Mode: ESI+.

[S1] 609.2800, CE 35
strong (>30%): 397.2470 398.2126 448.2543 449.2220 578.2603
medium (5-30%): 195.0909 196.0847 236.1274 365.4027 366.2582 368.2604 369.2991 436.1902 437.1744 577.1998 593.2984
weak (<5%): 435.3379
[M+H]+ of C33H40N2O9; best candidate, uncertain: Reserpine, COC(=O)C1C2CC3c4[nH]c5cc(OC)ccc5c4CCN3CC2CC(OC(=O)c2cc(OC)c(OC)c(OC)c2)C1OC. A better scan would help confirm this. (p = 0.58). Retention 32.5 min.
Possible structures for C33H40N2O9 [M+H]+ (probability): Reserpine, COC(=O)C1C2CC3c4[nH]c5cc(OC)ccc5c4CCN3CC2CC(OC(=O)c2cc(OC)c(OC)c(OC)c2)C1OC 58%; Methoserpidine, COC(=O)C1C2CC3c4[nH]c5ccc(OC)cc5c4CCN3CC2CC(OC(=O)c2cc(OC)c(OC)c(OC)c2)C1OC 8%; not listed 34%

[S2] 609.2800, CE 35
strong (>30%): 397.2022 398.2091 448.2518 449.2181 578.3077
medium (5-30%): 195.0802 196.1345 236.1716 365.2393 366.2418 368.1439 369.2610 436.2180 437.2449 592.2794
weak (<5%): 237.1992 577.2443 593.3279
[M+H]+ of C33H40N2O9; best candidate, uncertain: Reserpine, COC(=O)C1C2CC3c4[nH]c5cc(OC)ccc5c4CCN3CC2CC(OC(=O)c2cc(OC)c(OC)c(OC)c2)C1OC. A better scan would help confirm this. (p = 0.58). Retention 32.4 min.
Possible structures for C33H40N2O9 [M+H]+ (probability): Reserpine, COC(=O)C1C2CC3c4[nH]c5cc(OC)ccc5c4CCN3CC2CC(OC(=O)c2cc(OC)c(OC)c(OC)c2)C1OC 58%; Methoserpidine, COC(=O)C1C2CC3c4[nH]c5ccc(OC)cc5c4CCN3CC2CC(OC(=O)c2cc(OC)c(OC)c(OC)c2)C1OC 8%; not listed 34%

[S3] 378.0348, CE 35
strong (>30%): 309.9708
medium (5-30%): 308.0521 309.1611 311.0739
Reads as inorganic or metal-containing ion. A better scan would help confirm this. (p = 0.78). Retention 32.4 min.

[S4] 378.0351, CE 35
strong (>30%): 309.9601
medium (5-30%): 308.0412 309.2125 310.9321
Reads as inorganic or metal-containing ion. A better scan would help confirm this. (p = 0.78). Retention 32.5 min.

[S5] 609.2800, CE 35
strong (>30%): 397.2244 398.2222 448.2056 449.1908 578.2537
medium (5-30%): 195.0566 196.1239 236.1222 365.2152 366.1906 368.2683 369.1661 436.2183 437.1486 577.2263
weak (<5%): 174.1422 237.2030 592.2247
[M+H]+ of C33H40N2O9; a weak lead is Reserpine, COC(=O)C1C2CC3c4[nH]c5cc(OC)ccc5c4CCN3CC2CC(OC(=O)c2cc(OC)c(OC)c(OC)c2)C1OC or something close to it. A better scan would help confirm this. (p = 0.65). Retention 32.5 min.
Possible structures for C33H40N2O9 [M+H]+ (probability): Reserpine, COC(=O)C1C2CC3c4[nH]c5cc(OC)ccc5c4CCN3CC2CC(OC(=O)c2cc(OC)c(OC)c(OC)c2)C1OC 20%; Methoserpidine, COC(=O)C1C2CC3c4[nH]c5ccc(OC)cc5c4CCN3CC2CC(OC(=O)c2cc(OC)c(OC)c(OC)c2)C1OC 7%; not listed 73%

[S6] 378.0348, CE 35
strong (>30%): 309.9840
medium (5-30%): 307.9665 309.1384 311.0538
Reads as inorganic or metal-containing ion. (p = 0.80). Retention 32.3 min.

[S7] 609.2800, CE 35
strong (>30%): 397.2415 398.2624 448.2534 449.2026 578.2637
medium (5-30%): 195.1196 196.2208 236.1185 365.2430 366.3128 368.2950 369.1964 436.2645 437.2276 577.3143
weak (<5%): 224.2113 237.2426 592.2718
Ion formula probably C33H41N2O9+. A better scan would help confirm this. Retention 32.3 min.

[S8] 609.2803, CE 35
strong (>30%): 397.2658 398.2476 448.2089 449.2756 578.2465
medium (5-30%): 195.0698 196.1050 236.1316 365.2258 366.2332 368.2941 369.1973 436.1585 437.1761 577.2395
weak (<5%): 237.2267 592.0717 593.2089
[M+H]+ of C33H40N2O9; a weak lead is Reserpine, COC(=O)C1C2CC3c4[nH]c5cc(OC)ccc5c4CCN3CC2CC(OC(=O)c2cc(OC)c(OC)c(OC)c2)C1OC or something close to it. A better scan would help confirm this. (p = 0.65). Retention 32.3 min.
Possible structures for C33H40N2O9 [M+H]+ (probability): Reserpine, COC(=O)C1C2CC3c4[nH]c5cc(OC)ccc5c4CCN3CC2CC(OC(=O)c2cc(OC)c(OC)c(OC)c2)C1OC 20%; Methoserpidine, COC(=O)C1C2CC3c4[nH]c5ccc(OC)cc5c4CCN3CC2CC(OC(=O)c2cc(OC)c(OC)c(OC)c2)C1OC 7%; not listed 73%

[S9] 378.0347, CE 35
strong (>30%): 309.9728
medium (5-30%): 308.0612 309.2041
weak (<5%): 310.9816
Reads as inorganic or metal-containing ion. A better scan would help confirm this. (p = 0.78). Retention 32.5 min.

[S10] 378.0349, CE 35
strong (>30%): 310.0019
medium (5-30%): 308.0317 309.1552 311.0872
Reads as inorganic or metal-containing ion. A better scan would help confirm this. (p = 0.78). Retention 32.3 min.

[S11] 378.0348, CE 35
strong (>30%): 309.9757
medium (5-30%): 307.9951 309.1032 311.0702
Reads as inorganic or metal-containing ion. A better scan would help confirm this. (p = 0.78). Retention 32.5 min.

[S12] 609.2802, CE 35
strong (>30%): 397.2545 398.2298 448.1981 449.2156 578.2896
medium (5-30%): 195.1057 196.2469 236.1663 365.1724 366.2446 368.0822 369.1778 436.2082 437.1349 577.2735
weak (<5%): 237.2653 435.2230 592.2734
[M+H]+ of C33H40N2O9; best candidate, uncertain: Reserpine, COC(=O)C1C2CC3c4[nH]c5cc(OC)ccc5c4CCN3CC2CC(OC(=O)c2cc(OC)c(OC)c(OC)c2)C1OC. A better scan would help confirm this. (p = 0.58). Retention 32.3 min.
Possible structures for C33H40N2O9 [M+H]+ (probability): Reserpine, COC(=O)C1C2CC3c4[nH]c5cc(OC)ccc5c4CCN3CC2CC(OC(=O)c2cc(OC)c(OC)c(OC)c2)C1OC 58%; Methoserpidine, COC(=O)C1C2CC3c4[nH]c5ccc(OC)cc5c4CCN3CC2CC(OC(=O)c2cc(OC)c(OC)c(OC)c2)C1OC 8%; not listed 34%

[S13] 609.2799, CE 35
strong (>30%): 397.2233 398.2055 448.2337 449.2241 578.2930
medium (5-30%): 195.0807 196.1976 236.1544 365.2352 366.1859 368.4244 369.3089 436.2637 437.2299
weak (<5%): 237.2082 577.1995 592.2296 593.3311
[M+H]+ of C33H40N2O9; best candidate, uncertain: Reserpine, COC(=O)C1C2CC3c4[nH]c5cc(OC)ccc5c4CCN3CC2CC(OC(=O)c2cc(OC)c(OC)c(OC)c2)C1OC. A better scan would help confirm this. (p = 0.58). Retention 32.4 min.
Possible structures for C33H40N2O9 [M+H]+ (probability): Reserpine, COC(=O)C1C2CC3c4[nH]c5cc(OC)ccc5c4CCN3CC2CC(OC(=O)c2cc(OC)c(OC)c(OC)c2)C1OC 58%; Methoserpidine, COC(=O)C1C2CC3c4[nH]c5ccc(OC)cc5c4CCN3CC2CC(OC(=O)c2cc(OC)c(OC)c(OC)c2)C1OC 8%; not listed 34%

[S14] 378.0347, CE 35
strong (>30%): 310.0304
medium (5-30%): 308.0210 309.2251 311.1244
Reads as inorganic or metal-containing ion. A better scan would help confirm this. (p = 0.78). Retention 32.4 min.

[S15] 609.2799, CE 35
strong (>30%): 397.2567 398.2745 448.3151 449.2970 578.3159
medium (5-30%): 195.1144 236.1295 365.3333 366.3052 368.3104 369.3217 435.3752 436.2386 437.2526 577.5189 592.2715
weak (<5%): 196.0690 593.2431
[M+H]+ of C33H40N2O9; best candidate, uncertain: Reserpine, COC(=O)C1C2CC3c4[nH]c5cc(OC)ccc5c4CCN3CC2CC(OC(=O)c2cc(OC)c(OC)c(OC)c2)C1OC. A better scan would help confirm this. (p = 0.58). Retention 32.4 min.
Possible structures for C33H40N2O9 [M+H]+ (probability): Reserpine, COC(=O)C1C2CC3c4[nH]c5cc(OC)ccc5c4CCN3CC2CC(OC(=O)c2cc(OC)c(OC)c(OC)c2)C1OC 58%; Methoserpidine, COC(=O)C1C2CC3c4[nH]c5ccc(OC)cc5c4CCN3CC2CC(OC(=O)c2cc(OC)c(OC)c(OC)c2)C1OC 8%; not listed 34%

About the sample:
Listed for the study as a whole: Jatropha curcas, blank sample
Mass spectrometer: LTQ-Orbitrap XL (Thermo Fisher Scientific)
Run details: tissue: fruit; isolate: KDRI2022_SE15_JC0003; dev stage: stage 3
Title: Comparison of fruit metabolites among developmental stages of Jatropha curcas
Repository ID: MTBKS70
